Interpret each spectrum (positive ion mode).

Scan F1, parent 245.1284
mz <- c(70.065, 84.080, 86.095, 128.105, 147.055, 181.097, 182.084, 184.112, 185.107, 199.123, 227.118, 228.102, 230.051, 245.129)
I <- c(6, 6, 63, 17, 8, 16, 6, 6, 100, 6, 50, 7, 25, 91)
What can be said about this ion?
Ion C14H17N2O2+, likely [M+H]+ of C14H16N2O2; structure open. Retention 8.5 min.
Peak formulas, by exact mass: 70.065 C4H8N+ | 84.080 C5H10N+ | 86.095 C5H12N+ | 147.055 C8H7N2O+ (loss of C6H10O) | 181.097 C9H13N2O2+ (loss of C5H4) | 184.112 C13H14N+ (loss of CH3NO2) | 185.107 C12H13N2+ (loss of C2H4O2) | 199.123 C13H15N2+ (loss of CH2O2) | 227.118 C14H15N2O+ (loss of H2O) | 228.102 C14H14NO2+ (loss of NH3) | 245.129 C14H17N2O2+ precursor

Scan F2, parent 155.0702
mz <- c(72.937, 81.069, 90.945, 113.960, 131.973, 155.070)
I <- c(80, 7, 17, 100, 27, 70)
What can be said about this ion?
Ion formula C8H11O3+; adduct and structure open. Much of the strong signal is not assigned to this ion. Retention 8.6 min.

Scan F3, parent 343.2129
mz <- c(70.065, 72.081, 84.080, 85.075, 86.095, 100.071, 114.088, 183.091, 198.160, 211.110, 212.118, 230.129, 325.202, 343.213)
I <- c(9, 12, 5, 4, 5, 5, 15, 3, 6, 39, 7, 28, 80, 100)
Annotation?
Mass differences fit H2O to 325.202. Low-mass fragments fit 72.081 C4H10N+, 70.065 C4H8N+. Retention 8.4 min.

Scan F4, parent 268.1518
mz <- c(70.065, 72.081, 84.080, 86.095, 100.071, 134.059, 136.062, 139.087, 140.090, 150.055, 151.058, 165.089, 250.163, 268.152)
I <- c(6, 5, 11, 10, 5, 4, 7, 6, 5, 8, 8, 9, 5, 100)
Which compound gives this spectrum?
Low-mass fragments fit 136.062 C5H6N5+, 134.059 C8H8NO+, 72.081 C4H10N+, 70.065 C4H8N+. Retention 8.5 min.

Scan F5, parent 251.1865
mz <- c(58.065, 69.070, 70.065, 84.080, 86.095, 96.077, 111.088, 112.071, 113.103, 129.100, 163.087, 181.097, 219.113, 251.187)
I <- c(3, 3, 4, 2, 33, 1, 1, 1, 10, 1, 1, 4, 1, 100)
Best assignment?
Low-mass fragments fit 70.065 C4H8N+. Retention 8.4 min.

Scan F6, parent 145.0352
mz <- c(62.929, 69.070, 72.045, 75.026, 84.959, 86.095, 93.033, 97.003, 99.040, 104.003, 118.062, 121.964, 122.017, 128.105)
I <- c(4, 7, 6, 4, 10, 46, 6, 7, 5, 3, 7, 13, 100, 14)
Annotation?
Low-mass fragments fit 93.033 C6H5O+, 72.045 C3H6NO+. Retention 8.5 min.

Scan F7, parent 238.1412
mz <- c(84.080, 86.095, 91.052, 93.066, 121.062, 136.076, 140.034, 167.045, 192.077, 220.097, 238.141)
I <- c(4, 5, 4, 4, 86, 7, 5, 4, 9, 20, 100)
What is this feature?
Tentative composition C11H21NNaO3+. Retention 8.5 min.
Peak formulas, by exact mass: 84.080 C5H10N+ | 86.095 C5H12N+ | 121.062 C6H10NaO+ | 136.076 C8H10NO+ | 238.141 C11H21NNaO3+ precursor

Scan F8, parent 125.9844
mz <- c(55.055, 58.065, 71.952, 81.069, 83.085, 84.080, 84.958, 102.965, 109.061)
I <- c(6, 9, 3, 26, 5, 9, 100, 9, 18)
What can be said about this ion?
Likely calcium adduct ion: CaC3H4NO2+. Retention 8.3 min.

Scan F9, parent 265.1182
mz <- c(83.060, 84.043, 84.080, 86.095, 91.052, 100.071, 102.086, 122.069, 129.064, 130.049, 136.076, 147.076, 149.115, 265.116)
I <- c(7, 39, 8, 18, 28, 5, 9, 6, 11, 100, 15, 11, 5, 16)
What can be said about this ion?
Likely Phenylacetylglutamine, NC(=O)CCC(NC(=O)Cc1ccccc1)C(=O)O (C13H16N2O4, [M+H]+). Class: Carboxylic acids and derivatives. This scan alone may not settle the call. Retention 8.5 min.
Chance of each structure for C13H16N2O4 [M+H]+: Phenylacetylglutamine, NC(=O)CCC(NC(=O)Cc1ccccc1)C(=O)O, p=89% | none of these, p=11%
Peak formulas, by exact mass: 83.060 C4H7N2+ | 84.043 C4H6NO+ | 84.080 C5H10N+ | 86.095 C5H12N+ | 130.049 C5H8NO3+ | 136.076 C8H10NO+ | 147.076 C5H11N2O3+ | 265.116 C13H17N2O4+ precursor

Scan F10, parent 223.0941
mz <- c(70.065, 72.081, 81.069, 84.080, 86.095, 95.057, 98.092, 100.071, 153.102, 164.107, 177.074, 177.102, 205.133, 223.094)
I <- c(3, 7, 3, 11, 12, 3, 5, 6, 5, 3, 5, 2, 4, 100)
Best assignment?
Low-mass fragments fit 153.102 C8H13N2O+, 81.069 C6H9+, 72.081 C4H10N+, 70.065 C4H8N+. Retention 8.3 min.

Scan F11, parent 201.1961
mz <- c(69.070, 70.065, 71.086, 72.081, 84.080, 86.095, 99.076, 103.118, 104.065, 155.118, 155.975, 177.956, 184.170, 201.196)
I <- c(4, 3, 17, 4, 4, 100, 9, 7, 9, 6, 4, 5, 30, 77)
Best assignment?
Tentative composition C11H25N2O+. This ion alone may not settle the call. Retention 8.6 min.
Peak formulas, by exact mass: 69.070 C5H9+ | 71.086 C5H11+ | 86.095 C5H12N+ | 184.170 C11H22NO+ (loss of NH3) | 201.196 C11H25N2O+ precursor

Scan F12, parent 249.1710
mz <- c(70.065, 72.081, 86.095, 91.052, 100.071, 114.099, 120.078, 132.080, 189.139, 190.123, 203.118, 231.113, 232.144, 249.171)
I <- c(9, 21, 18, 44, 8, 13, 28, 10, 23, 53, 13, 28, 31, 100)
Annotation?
Tentative composition C13H21N4O+. Retention 8.3 min.
Chance of each structure for C13H20N4O [M+H]+: N-[4-(diaminomethylideneamino)butyl]-2-phenylacetamide, NC(N)=NCCCCNC(=O)Cc1ccccc1, p=38% | none of these, p=62%
Peak formulas, by exact mass: 70.065 C4H8N+ | 72.081 C4H10N+ | 86.095 C5H12N+ | 132.080 C9H10N+ | 189.139 C12H17N2+ (loss of CH4N2O) | 190.123 C12H16NO+ (loss of CH5N3) | 203.118 C12H15N2O+ (loss of CH6N2) | 232.144 C13H18N3O+ (loss of NH3) | 249.171 C13H21N4O+ precursor

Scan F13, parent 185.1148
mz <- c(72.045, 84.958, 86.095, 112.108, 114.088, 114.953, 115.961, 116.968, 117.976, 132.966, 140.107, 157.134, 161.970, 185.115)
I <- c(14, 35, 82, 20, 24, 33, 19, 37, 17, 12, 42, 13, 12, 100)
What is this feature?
Unassigned. Retention 8.6 min.

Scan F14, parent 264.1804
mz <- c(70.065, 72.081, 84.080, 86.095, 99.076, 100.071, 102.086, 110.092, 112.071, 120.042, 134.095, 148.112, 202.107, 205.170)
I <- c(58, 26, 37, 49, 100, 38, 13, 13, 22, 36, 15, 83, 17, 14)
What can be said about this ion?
Low-mass fragments fit 72.081 C4H10N+, 70.065 C4H8N+. Retention 8.6 min.

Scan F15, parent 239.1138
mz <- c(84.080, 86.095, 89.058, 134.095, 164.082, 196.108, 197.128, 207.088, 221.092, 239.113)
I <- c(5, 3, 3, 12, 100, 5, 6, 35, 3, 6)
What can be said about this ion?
Mass differences fit CH4O to 207.088, C2H5NO2 to 164.082. Retention 8.5 min.

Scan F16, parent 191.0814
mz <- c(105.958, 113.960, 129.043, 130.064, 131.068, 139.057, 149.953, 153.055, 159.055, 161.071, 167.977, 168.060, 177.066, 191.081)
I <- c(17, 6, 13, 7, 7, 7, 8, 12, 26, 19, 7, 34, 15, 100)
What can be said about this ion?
Tentative composition C10H11N2O2+. The call may need more than this one scan. Retention 8.5 min.

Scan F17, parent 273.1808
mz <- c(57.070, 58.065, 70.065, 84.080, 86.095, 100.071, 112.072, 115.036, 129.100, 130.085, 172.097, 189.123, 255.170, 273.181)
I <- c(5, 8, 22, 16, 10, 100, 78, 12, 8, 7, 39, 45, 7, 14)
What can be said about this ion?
Ion C13H25N2O4+, likely [M+H]+ of C13H24N2O4; structure open. Retention 8.5 min.

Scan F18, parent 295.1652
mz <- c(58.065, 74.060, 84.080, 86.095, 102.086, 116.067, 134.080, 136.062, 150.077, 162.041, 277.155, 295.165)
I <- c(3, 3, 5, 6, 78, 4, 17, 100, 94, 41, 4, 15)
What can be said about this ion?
Tentative composition C15H23N2O4+. The call may need more than this one scan. Retention 8.4 min.
Peak formulas, by exact mass: 84.080 C5H10N+ | 86.095 C5H12N+ | 134.080 C5H12NO3+ | 136.062 C7H8N2O+• | 150.077 C8H10N2O+• | 162.041 C8H6N2O2+• | 295.165 C15H23N2O4+ precursor

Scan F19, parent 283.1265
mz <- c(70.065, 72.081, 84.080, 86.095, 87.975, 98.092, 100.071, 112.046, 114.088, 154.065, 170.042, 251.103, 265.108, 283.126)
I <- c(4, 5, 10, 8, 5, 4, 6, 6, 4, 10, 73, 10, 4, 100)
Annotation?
Low-mass fragments fit 72.081 C4H10N+, 70.065 C4H8N+. Retention 8.5 min.

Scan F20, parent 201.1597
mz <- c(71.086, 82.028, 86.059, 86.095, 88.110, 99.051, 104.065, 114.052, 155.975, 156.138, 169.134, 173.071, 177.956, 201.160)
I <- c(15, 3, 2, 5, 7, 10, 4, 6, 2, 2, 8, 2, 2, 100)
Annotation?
Tentative composition C10H21N2O2+. Retention 8.5 min.
Peak formulas, by exact mass: 71.086 C5H11+ | 82.028 C4H4NO+ | 86.059 C4H8NO+ | 86.095 C5H12N+ | 156.138 C9H18NO+ (loss of CH3NO) | 169.134 C9H17N2O+ (loss of CH4O) | 201.160 C10H21N2O2+ precursor

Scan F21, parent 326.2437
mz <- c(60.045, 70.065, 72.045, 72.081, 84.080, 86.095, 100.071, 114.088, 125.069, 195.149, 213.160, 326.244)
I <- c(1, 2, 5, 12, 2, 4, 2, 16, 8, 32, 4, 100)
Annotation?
Low-mass fragments fit 72.081 C4H10N+, 72.045 C3H6NO+, 70.065 C4H8N+. Retention 8.5 min.

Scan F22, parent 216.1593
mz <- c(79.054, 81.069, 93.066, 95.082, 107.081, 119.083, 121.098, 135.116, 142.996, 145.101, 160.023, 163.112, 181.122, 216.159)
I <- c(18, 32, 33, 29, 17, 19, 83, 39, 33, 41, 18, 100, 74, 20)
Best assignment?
Tentative composition C11H22NO3+. The call may need more than this one scan. Retention 8.4 min.
Chance of each structure for C11H18O3 [M+NH4]+: 5-(6-oxoheptyl)oxolan-2-one, CC(=O)CCCCCC1CCC(=O)O1, p=22% | undecane-2,5,10-trione, CC(=O)CCCCC(=O)CCC(C)=O, p=9% | CC(=O)CCCCC1OC(=O)CC1C (in silico), p=3% | none of these, p=66%
Peak formulas, by exact mass: 79.054 C6H7+ | 81.069 C6H9+ | 135.116 C10H15+ (loss of CH7NO3) | 145.101 C11H13+ (loss of H9NO3) | 163.112 C11H15O+ (loss of 2 H2O + NH3) | 181.122 C11H17O2+ (loss of H2O + NH3) | 216.159 C11H22NO3+ precursor

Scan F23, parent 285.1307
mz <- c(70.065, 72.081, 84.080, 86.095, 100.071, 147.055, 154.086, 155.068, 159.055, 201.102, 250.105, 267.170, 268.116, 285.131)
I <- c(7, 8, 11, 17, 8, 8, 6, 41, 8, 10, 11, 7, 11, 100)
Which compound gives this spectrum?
Low-mass fragments fit 72.081 C4H10N+, 70.065 C4H8N+. Retention 8.6 min.

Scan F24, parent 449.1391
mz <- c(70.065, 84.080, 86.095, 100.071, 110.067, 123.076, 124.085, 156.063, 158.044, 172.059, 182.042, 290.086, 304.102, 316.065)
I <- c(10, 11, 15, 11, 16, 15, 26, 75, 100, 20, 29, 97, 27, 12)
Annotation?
Ion C16H22N6NaO8+, likely [M+Na]+ of C16H22N6O8; structure open. This ion alone may not settle the call. Retention 8.4 min.
Peak formulas, by exact mass: 70.065 C4H8N+ | 84.080 C5H10N+ | 86.095 C5H12N+ | 123.076 C3H11N2O3+ | 156.063 C5H11NNaO3+ | 304.102 C12H18NO8+ | 316.065 C13H13N2NaO6+•

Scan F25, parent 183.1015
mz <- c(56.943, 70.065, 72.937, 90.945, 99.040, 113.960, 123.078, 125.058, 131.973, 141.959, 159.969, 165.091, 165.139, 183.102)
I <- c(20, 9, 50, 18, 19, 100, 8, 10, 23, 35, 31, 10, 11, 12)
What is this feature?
Reads as inorganic or metal-containing ion. Retention 8.4 min.

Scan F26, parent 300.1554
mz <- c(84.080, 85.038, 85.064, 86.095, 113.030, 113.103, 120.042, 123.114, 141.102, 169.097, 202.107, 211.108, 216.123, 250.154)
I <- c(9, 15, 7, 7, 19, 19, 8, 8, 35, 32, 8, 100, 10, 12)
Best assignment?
Ion C13H22N3O5+, likely [M+H]+ of C13H21N3O5; structure open. Retention 8.4 min.
Peak formulas, by exact mass: 84.080 C5H10N+ | 85.038 C3H5N2O+ | 86.095 C5H12N+ | 141.102 C7H13N2O+ | 169.097 C8H13N2O2+ | 202.107 C9H16NO4+ (loss of C4H6N2O) | 211.108 C10H15N2O3+ (loss of C3H7NO2) | 216.123 C10H18NO4+ (loss of C3H4N2O)

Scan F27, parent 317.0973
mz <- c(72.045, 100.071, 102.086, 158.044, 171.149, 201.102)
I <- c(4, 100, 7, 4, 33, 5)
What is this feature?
Ion formula C11H14N6NaO4+; adduct and structure open. This ion alone may not settle the call. Retention 8.3 min.

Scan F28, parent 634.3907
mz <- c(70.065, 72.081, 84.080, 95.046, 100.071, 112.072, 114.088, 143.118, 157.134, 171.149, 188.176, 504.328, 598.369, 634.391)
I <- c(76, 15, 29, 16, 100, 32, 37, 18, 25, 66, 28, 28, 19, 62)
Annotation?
Low-mass fragments fit 72.081 C4H10N+, 70.065 C4H8N+. Retention 8.5 min.

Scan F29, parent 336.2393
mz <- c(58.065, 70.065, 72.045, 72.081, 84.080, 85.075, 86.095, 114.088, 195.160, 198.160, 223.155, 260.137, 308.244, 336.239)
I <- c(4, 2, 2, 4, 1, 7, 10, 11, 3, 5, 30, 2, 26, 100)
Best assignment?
Mass differences fit CO to 308.244. Low-mass fragments fit 72.081 C4H10N+, 72.045 C3H6NO+, 70.065 C4H8N+. Retention 8.4 min.

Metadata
Source: Caenorhabditis elegans
Acquired on: Q Exactive HF
Sample metadata: material: spent medium (exo-metabolome); genotype: cest-33 mutant; method: positive ion mode
Study: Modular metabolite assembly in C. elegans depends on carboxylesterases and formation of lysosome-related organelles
